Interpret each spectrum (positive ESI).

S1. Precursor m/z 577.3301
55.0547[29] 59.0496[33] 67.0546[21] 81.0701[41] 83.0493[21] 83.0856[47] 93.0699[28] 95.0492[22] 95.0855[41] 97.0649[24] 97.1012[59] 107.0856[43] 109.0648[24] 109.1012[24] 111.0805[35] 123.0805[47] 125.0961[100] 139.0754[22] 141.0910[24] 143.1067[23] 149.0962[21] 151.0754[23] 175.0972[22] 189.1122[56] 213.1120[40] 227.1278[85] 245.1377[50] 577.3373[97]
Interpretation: Low-mass fragments fit 109.1012 C8H13+, 107.0856 C8H11+, 97.1012 C7H13+, 95.0855 C7H11+, 93.0699 C7H9+, 83.0856 C6H11+, 83.0493 C5H7O+, 81.0701 C6H9+, 67.0546 C5H7+, 59.0496 C3H7O+, 55.0547 C4H7+. Ranked ion formulas (unconfirmed): C39H45O4+, score 0.40. tR 186 s.

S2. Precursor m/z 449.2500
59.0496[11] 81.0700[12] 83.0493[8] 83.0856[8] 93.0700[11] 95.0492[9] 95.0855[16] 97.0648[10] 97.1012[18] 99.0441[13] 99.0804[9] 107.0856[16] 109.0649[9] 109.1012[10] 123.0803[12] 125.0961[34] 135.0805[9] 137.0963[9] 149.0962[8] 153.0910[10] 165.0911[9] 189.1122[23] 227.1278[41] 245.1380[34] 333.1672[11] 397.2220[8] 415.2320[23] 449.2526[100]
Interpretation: Ion formula probably C23H38NaO7+. Another ion of the same compound would help confirm this. tR 185 s.
Peak formulas, by exact mass: 59.0496 = C3H7O+; 81.0700 = C6H9+; 83.0493 = C5H7O+; 83.0856 = C6H11+; 93.0700 = C7H9+; 95.0492 = C6H7O+; 95.0855 = C7H11+; 97.0648 = C6H9O+; 97.1012 = C7H13+; 99.0441 = C5H7O2+; 99.0804 = C6H11O+; 107.0856 = C8H11+; 109.0649 = C7H9O+; 109.1012 = C8H13+; 137.0963 = C9H13O+; 153.0910 = C9H13O2+; 165.0911 = C10H13O2+; 189.1122 = C9H17O4+; 227.1278 = C12H19O4+; 245.1380 = C12H21O5+; 333.1672 = C17H26NaO5+ loss of C6H12O2; 449.2526 = precursor

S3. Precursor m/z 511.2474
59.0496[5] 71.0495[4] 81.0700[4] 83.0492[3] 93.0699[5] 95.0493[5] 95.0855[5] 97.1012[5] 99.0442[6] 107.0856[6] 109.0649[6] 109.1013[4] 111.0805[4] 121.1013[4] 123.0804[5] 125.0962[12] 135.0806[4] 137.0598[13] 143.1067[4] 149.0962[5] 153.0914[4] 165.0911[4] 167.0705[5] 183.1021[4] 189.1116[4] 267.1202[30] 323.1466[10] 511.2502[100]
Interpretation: Ion formula probably C24H40NaO10+. tR 183 s.
Peak formulas, by exact mass: 59.0496 = C3H7O+; 71.0495 = C4H7O+; 81.0700 = C6H9+; 83.0492 = C5H7O+; 93.0699 = C7H9+; 95.0493 = C6H7O+; 95.0855 = C7H11+; 97.1012 = C7H13+; 99.0442 = C5H7O2+; 107.0856 = C8H11+; 109.0649 = C7H9O+; 109.1013 = C8H13+; 111.0805 = C7H11O+; 137.0598 = C8H9O2+; 143.1067 = C8H15O2+; 153.0914 = C9H13O2+; 165.0911 = C10H13O2+; 167.0705 = C9H11O3+; 183.1021 = C10H15O3+; 189.1116 = C9H17O4+; 267.1202 = C12H20NaO5+; 323.1466 = C15H24NaO6+ loss of C9H16O4; 511.2502 = precursor

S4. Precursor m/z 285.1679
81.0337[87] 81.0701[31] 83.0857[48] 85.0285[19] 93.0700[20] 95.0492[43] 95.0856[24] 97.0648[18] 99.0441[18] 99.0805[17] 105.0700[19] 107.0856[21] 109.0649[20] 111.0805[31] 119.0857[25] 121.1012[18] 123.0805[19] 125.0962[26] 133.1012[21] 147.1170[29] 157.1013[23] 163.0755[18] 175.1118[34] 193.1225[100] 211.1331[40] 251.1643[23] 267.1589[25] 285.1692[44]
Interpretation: Ion C15H25O5+, likely [M+H]+ of C15H24O5; structure open. tR 177 s.
Peak formulas, by exact mass: 81.0337 = C5H5O+; 81.0701 = C6H9+; 83.0857 = C6H11+; 85.0285 = C4H5O2+; 93.0700 = C7H9+ loss of C8H16O5; 95.0492 = C6H7O+ loss of C9H18O4; 95.0856 = C7H11+ loss of C8H14O5; 97.0648 = C6H9O+ loss of C9H16O4; 99.0441 = C5H7O2+ loss of C10H18O3; 99.0805 = C6H11O+ loss of C9H14O4; 105.0700 = C8H9+ loss of C7H16O5; 107.0856 = C8H11+ loss of C7H14O5; 109.0649 = C7H9O+ loss of C8H16O4; 111.0805 = C7H11O+ loss of C8H14O4; 119.0857 = C9H11+ loss of C6H14O5; 147.1170 = C11H15+ loss of C4H10O5; 157.1013 = C12H13+ loss of C3H12O5; 175.1118 = C12H15O+ loss of C3H10O4; 193.1225 = C12H17O2+ loss of C3H8O3; 211.1331 = C12H19O3+ loss of C3H6O2; 267.1589 = C15H23O4+ loss of H2O; 285.1692 = precursor
Structure candidates for C15H24O5 [M+H]+, most likely first: O=C(CCCCCCCc1ccco1)OCC(O)CO (in silico): 11%; CCC=CCC1C(=O)CCC1CC(=O)OCC(O)CO: 10%; other: 79%

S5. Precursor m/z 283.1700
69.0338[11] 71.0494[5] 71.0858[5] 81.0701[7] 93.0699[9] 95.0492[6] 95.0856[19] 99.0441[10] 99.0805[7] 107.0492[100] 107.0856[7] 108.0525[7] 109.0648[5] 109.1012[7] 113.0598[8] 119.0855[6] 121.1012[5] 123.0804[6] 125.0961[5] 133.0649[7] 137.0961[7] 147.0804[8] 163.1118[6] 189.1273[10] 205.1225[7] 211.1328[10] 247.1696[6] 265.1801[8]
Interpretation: Ion formula probably C19H23O2+. tR 185 s.
Peak formulas, by exact mass: 69.0338 = C4H5O+; 71.0494 = C4H7O+; 71.0858 = C5H11+; 81.0701 = C6H9+; 93.0699 = C7H9+ loss of C12H14O2; 95.0492 = C6H7O+ loss of C13H16O; 95.0856 = C7H11+ loss of C12H12O2; 99.0441 = C5H7O2+ loss of C14H16; 99.0805 = C6H11O+ loss of C13H12O; 107.0492 = C7H7O+ loss of C12H16O; 107.0856 = C8H11+ loss of C11H12O2; 109.0648 = C7H9O+ loss of C12H14O; 109.1012 = C8H13+ loss of C11H10O2; 113.0598 = C6H9O2+ loss of C13H14; 119.0855 = C9H11+ loss of C10H12O2; 133.0649 = C9H9O+ loss of C10H14O; 137.0961 = C9H13O+ loss of C10H10O; 147.0804 = C10H11O+ loss of C9H12O; 163.1118 = C11H15O+ loss of C8H8O; 189.1273 = C13H17O+ loss of C6H6O; 205.1225 = C13H17O2+ loss of C6H6

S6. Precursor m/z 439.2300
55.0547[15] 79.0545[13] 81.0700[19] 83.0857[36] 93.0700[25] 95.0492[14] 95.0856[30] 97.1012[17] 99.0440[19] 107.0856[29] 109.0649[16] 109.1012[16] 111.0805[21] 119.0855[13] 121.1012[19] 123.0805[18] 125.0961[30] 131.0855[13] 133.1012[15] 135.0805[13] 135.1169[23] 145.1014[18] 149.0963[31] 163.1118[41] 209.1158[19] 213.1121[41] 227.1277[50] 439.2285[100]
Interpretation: Ion C21H36NaO8+, likely [M+Na]+ of C21H36O8; structure open. This scan alone may not settle the call. tR 187 s.
Peak formulas, by exact mass: 55.0547 = C4H7+; 79.0545 = C6H7+; 81.0700 = C6H9+; 83.0857 = C6H11+; 93.0700 = C7H9+; 95.0492 = C6H7O+; 95.0856 = C7H11+; 97.1012 = C7H13+; 99.0440 = C5H7O2+; 107.0856 = C8H11+; 109.0649 = C7H9O+; 109.1012 = C8H13+; 111.0805 = C7H11O+; 119.0855 = C9H11+; 131.0855 = C10H11+; 135.1169 = C10H15+; 145.1014 = C11H13+; 163.1118 = C11H15O+; 209.1158 = C10H18NaO3+; 213.1121 = C11H17O4+; 227.1277 = C12H19O4+; 439.2285 = precursor

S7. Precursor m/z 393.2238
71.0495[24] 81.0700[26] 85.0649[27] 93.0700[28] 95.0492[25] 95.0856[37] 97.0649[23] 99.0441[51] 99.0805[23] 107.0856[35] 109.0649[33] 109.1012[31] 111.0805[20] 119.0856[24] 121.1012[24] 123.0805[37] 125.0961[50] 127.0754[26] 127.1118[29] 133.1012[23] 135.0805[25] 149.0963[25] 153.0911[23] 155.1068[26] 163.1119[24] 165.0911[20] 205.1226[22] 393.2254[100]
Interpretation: Ion C20H34NaO6+, likely [M+Na]+ of C20H34O6; structure open. This scan alone may not settle the call. tR 182 s.
Peak formulas, by exact mass: 71.0495 = C4H7O+; 81.0700 = C6H9+; 85.0649 = C5H9O+; 93.0700 = C7H9+; 95.0492 = C6H7O+; 95.0856 = C7H11+; 97.0649 = C6H9O+; 99.0441 = C5H7O2+; 99.0805 = C6H11O+; 107.0856 = C8H11+; 109.0649 = C7H9O+; 109.1012 = C8H13+; 111.0805 = C7H11O+; 119.0856 = C9H11+; 127.0754 = C7H11O2+; 127.1118 = C8H15O+; 153.0911 = C9H13O2+; 155.1068 = C9H15O2+; 163.1119 = C11H15O+; 165.0911 = C10H13O2+; 205.1226 = C13H17O2+ loss of C7H17NaO4; 393.2254 = precursor

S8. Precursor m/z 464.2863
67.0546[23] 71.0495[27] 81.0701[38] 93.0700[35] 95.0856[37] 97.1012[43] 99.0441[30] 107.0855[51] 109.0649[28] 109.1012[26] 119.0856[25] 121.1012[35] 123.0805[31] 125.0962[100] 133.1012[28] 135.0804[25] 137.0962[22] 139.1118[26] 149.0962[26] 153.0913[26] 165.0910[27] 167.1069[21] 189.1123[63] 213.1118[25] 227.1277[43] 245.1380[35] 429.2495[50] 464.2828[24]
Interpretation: Ion formula probably C22H42NO9+. tR 180 s.
Peak formulas, by exact mass: 67.0546 = C5H7+; 71.0495 = C4H7O+; 81.0701 = C6H9+; 93.0700 = C7H9+; 95.0856 = C7H11+; 97.1012 = C7H13+; 99.0441 = C5H7O2+; 107.0855 = C8H11+; 109.0649 = C7H9O+; 109.1012 = C8H13+; 119.0856 = C9H11+; 137.0962 = C9H13O+; 139.1118 = C9H15O+; 153.0913 = C9H13O2+; 165.0910 = C10H13O2+; 167.1069 = C10H15O2+; 189.1123 = C9H17O4+; 213.1118 = C11H17O4+; 227.1277 = C12H19O4+; 245.1380 = C12H21O5+; 429.2495 = C22H37O8+ loss of H2O + NH3; 464.2828 = precursor

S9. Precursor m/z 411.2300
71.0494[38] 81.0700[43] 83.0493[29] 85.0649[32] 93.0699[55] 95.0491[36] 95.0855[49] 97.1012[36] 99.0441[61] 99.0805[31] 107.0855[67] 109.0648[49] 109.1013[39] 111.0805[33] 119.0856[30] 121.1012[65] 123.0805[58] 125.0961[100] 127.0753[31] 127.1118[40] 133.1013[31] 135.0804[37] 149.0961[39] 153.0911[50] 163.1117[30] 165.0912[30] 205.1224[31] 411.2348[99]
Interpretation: Low-mass fragments fit 119.0856 C9H11+, 109.1013 C8H13+, 107.0855 C8H11+, 97.1012 C7H13+, 95.0855 C7H11+, 93.0699 C7H9+, 83.0493 C5H7O+, 81.0700 C6H9+, 71.0494 C4H7O+. Ranked ion formulas (unconfirmed): C29H31O2+, score 0.29. tR 186 s.

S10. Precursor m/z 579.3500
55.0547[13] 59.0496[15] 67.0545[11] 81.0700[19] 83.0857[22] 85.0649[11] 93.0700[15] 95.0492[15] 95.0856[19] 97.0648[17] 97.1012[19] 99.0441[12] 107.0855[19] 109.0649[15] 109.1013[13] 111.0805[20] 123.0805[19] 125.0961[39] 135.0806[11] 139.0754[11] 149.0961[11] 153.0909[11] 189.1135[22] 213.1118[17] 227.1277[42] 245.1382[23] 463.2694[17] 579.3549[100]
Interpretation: Low-mass fragments fit 109.1013 C8H13+, 107.0855 C8H11+, 97.1012 C7H13+, 95.0856 C7H11+, 93.0700 C7H9+, 83.0857 C6H11+, 81.0700 C6H9+, 67.0545 C5H7+, 59.0496 C3H7O+, 55.0547 C4H7+. Ranked ion formulas (unconfirmed): C32H51O9+, score 0.16; C30H52NaO9+, score 0.10. tR 182 s.

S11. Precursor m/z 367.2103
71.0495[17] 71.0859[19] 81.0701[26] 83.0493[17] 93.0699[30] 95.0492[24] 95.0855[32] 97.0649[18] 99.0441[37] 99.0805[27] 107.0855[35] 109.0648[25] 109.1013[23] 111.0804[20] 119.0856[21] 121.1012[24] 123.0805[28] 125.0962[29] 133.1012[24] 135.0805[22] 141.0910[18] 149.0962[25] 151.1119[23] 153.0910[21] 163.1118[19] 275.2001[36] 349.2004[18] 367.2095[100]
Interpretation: Ion C20H31O6+, likely [M+H]+ of C20H30O6; structure open. tR 179 s.
Peak formulas, by exact mass: 71.0495 = C4H7O+; 71.0859 = C5H11+; 81.0701 = C6H9+; 83.0493 = C5H7O+; 93.0699 = C7H9+; 95.0492 = C6H7O+; 95.0855 = C7H11+; 97.0649 = C6H9O+; 99.0441 = C5H7O2+; 99.0805 = C6H11O+; 107.0855 = C8H11+; 109.0648 = C7H9O+; 109.1013 = C8H13+; 111.0804 = C7H11O+; 119.0856 = C9H11+; 141.0910 = C8H13O2+; 151.1119 = C10H15O+; 153.0910 = C9H13O2+; 163.1118 = C11H15O+; 275.2001 = C18H27O2+ loss of C2H4O4; 349.2004 = C20H29O5+ loss of H2O; 367.2095 = precursor

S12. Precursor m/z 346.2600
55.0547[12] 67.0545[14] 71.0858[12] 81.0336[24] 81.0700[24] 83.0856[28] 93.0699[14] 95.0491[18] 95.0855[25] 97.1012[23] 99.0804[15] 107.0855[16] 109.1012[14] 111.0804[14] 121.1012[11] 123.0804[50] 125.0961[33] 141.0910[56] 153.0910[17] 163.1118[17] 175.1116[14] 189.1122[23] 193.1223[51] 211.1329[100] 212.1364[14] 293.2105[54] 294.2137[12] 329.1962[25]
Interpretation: Ion C18H36NO5+, likely [M+NH4]+ of C18H32O5; structure open. tR 187 s.
Peak formulas, by exact mass: 55.0547 = C4H7+; 67.0545 = C5H7+; 71.0858 = C5H11+; 81.0336 = C5H5O+; 81.0700 = C6H9+; 83.0856 = C6H11+; 93.0699 = C7H9+; 95.0491 = C6H7O+; 95.0855 = C7H11+; 97.1012 = C7H13+; 99.0804 = C6H11O+; 107.0855 = C8H11+; 109.1012 = C8H13+; 111.0804 = C7H11O+; 141.0910 = C8H13O2+; 153.0910 = C9H13O2+ loss of C9H23NO3; 163.1118 = C11H15O+ loss of C7H21NO4; 175.1116 = C12H15O+ loss of C6H21NO4; 189.1122 = C9H17O4+ loss of C9H19NO; 293.2105 = C18H29O3+ loss of 2 H2O + NH3

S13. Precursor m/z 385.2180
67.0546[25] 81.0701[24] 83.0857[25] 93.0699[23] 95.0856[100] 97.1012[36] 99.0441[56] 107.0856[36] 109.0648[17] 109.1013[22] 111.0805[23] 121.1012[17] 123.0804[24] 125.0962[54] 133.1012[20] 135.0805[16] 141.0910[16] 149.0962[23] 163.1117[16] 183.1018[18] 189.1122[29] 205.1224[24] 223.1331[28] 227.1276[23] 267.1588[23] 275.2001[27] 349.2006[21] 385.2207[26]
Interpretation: Ion formula probably C18H34NaO7+. Another ion of the same compound would help confirm this. tR 184 s.
Peak formulas, by exact mass: 67.0546 = C5H7+; 81.0701 = C6H9+; 83.0857 = C6H11+; 93.0699 = C7H9+; 95.0856 = C7H11+; 97.1012 = C7H13+; 99.0441 = C5H7O2+; 107.0856 = C8H11+; 109.0648 = C7H9O+; 109.1013 = C8H13+; 111.0805 = C7H11O+; 141.0910 = C8H13O2+; 163.1117 = C11H15O+; 183.1018 = C10H15O3+; 189.1122 = C9H17O4+ loss of C9H17NaO3; 205.1224 = C13H17O2+ loss of C5H17NaO5; 227.1276 = C12H19O4+ loss of C6H15NaO3; 267.1588 = C15H23O4+ loss of C3H11NaO3; 385.2207 = precursor

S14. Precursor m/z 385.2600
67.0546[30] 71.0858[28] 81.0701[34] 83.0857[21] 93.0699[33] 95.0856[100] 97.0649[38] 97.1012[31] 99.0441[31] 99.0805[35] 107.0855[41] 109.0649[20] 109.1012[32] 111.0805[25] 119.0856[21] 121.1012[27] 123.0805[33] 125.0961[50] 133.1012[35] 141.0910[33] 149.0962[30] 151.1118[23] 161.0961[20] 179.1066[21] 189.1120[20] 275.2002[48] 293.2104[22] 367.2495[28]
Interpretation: Ion formula probably C21H37O6+. tR 181 s.
Peak formulas, by exact mass: 67.0546 = C5H7+; 71.0858 = C5H11+; 81.0701 = C6H9+; 83.0857 = C6H11+; 93.0699 = C7H9+; 95.0856 = C7H11+; 97.0649 = C6H9O+; 97.1012 = C7H13+; 99.0441 = C5H7O2+; 99.0805 = C6H11O+; 107.0855 = C8H11+; 109.0649 = C7H9O+; 109.1012 = C8H13+; 111.0805 = C7H11O+; 119.0856 = C9H11+; 141.0910 = C8H13O2+; 151.1118 = C10H15O+; 161.0961 = C11H13O+; 179.1066 = C11H15O2+; 189.1120 = C9H17O4+ loss of C12H20O2; 275.2002 = C18H27O2+ loss of C3H10O4; 293.2104 = C18H29O3+ loss of C3H8O3; 367.2495 = C21H35O5+ loss of H2O

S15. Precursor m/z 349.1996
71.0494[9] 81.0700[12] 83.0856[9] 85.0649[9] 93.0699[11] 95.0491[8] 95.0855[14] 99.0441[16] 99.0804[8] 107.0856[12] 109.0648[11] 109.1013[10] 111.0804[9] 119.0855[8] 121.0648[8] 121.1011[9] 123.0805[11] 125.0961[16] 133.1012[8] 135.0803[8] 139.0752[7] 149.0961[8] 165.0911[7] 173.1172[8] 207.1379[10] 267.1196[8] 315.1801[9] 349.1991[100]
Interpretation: Ion formula probably C18H30NaO5+. tR 179 s.
Peak formulas, by exact mass: 71.0494 = C4H7O+; 81.0700 = C6H9+; 83.0856 = C6H11+; 85.0649 = C5H9O+; 93.0699 = C7H9+; 95.0491 = C6H7O+; 95.0855 = C7H11+; 99.0441 = C5H7O2+; 99.0804 = C6H11O+; 107.0856 = C8H11+; 109.0648 = C7H9O+; 109.1013 = C8H13+; 111.0804 = C7H11O+; 119.0855 = C9H11+; 121.0648 = C8H9O+; 139.0752 = C8H11O2+; 165.0911 = C10H13O2+ loss of C8H17NaO3; 173.1172 = C9H17O3+ loss of C9H13NaO2; 207.1379 = C13H19O2+ loss of C5H11NaO3; 267.1196 = C12H20NaO5+ loss of C6H10; 349.1991 = precursor

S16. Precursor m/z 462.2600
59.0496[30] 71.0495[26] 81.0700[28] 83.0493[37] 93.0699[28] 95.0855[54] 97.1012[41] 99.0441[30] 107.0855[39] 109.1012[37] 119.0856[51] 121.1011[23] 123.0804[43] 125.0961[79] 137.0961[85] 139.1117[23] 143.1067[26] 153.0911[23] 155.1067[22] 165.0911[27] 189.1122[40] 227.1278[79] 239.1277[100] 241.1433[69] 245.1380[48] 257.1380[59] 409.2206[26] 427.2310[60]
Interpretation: Low-mass fragments fit 119.0856 C9H11+, 109.1012 C8H13+, 107.0855 C8H11+, 97.1012 C7H13+, 95.0855 C7H11+, 93.0699 C7H9+, 81.0700 C6H9+, 71.0495 C4H7O+, 59.0496 C3H7O+. Ranked ion formulas (unconfirmed): C24H36N3O6+, score 0.24. tR 185 s.

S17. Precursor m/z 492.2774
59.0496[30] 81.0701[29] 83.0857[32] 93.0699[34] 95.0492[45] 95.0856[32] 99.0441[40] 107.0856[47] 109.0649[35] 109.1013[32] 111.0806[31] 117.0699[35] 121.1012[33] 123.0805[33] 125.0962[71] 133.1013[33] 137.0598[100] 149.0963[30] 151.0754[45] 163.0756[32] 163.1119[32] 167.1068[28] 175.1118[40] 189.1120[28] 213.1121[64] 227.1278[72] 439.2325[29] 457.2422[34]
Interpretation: Ion formula probably C23H42NO10+. tR 178 s.
Peak formulas, by exact mass: 59.0496 = C3H7O+; 81.0701 = C6H9+; 83.0857 = C6H11+; 93.0699 = C7H9+; 95.0492 = C6H7O+; 95.0856 = C7H11+; 99.0441 = C5H7O2+; 107.0856 = C8H11+; 109.0649 = C7H9O+; 109.1013 = C8H13+; 111.0806 = C7H11O+; 117.0699 = C9H9+; 137.0598 = C8H9O2+; 151.0754 = C9H11O2+; 163.0756 = C10H11O2+; 163.1119 = C11H15O+; 167.1068 = C10H15O2+; 175.1118 = C12H15O+; 189.1120 = C9H17O4+; 213.1121 = C11H17O4+; 227.1278 = C12H19O4+; 439.2325 = C23H35O8+ loss of 2 H2O + NH3; 457.2422 = C23H37O9+ loss of H2O + NH3

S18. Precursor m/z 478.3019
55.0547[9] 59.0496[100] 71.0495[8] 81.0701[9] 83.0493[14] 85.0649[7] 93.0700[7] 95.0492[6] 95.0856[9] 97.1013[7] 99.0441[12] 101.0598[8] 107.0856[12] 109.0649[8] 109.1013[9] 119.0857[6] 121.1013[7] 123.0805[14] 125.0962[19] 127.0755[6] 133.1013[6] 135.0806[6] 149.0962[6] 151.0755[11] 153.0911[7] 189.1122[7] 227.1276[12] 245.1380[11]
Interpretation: Ion C23H44NO9+, likely [M+NH4]+ of C23H40O9; structure open. tR 181 s.
Peak formulas, by exact mass: 55.0547 = C4H7+; 59.0496 = C3H7O+; 71.0495 = C4H7O+; 81.0701 = C6H9+; 83.0493 = C5H7O+; 85.0649 = C5H9O+; 93.0700 = C7H9+; 95.0492 = C6H7O+; 95.0856 = C7H11+; 97.1013 = C7H13+; 99.0441 = C5H7O2+; 101.0598 = C5H9O2+; 107.0856 = C8H11+; 109.0649 = C7H9O+; 109.1013 = C8H13+; 119.0857 = C9H11+; 127.0755 = C7H11O2+; 151.0755 = C9H11O2+; 153.0911 = C9H13O2+; 189.1122 = C9H17O4+; 227.1276 = C12H19O4+; 245.1380 = C12H21O5+

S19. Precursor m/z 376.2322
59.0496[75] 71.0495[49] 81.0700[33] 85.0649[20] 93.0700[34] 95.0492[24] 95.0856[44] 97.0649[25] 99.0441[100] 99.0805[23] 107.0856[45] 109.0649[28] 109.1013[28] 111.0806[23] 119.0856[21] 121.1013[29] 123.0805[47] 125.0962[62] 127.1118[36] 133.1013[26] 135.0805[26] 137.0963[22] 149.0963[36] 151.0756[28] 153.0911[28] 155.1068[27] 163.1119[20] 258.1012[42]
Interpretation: Ion C18H34NO7+, likely [M+NH4]+ of C18H30O7; structure open. This scan alone may not settle the call. tR 177 s.
Peak formulas, by exact mass: 59.0496 = C3H7O+; 71.0495 = C4H7O+; 81.0700 = C6H9+; 85.0649 = C5H9O+; 93.0700 = C7H9+; 95.0492 = C6H7O+; 95.0856 = C7H11+; 97.0649 = C6H9O+; 99.0441 = C5H7O2+; 99.0805 = C6H11O+; 107.0856 = C8H11+; 109.0649 = C7H9O+; 109.1013 = C8H13+; 111.0806 = C7H11O+; 119.0856 = C9H11+; 127.1118 = C8H15O+; 137.0963 = C9H13O+; 151.0756 = C9H11O2+; 153.0911 = C9H13O2+; 155.1068 = C9H15O2+; 163.1119 = C11H15O+

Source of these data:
Organism or sample type: Homo sapiens
Acquired on: Q Exactive
Sample: time: day 1; method: C18 reverse phase, positive ESI, Q Exactive; extract: ethanol-water (9:1); material: oral cavity swab
Tags: SEED, untargeted metabolomics, fecal
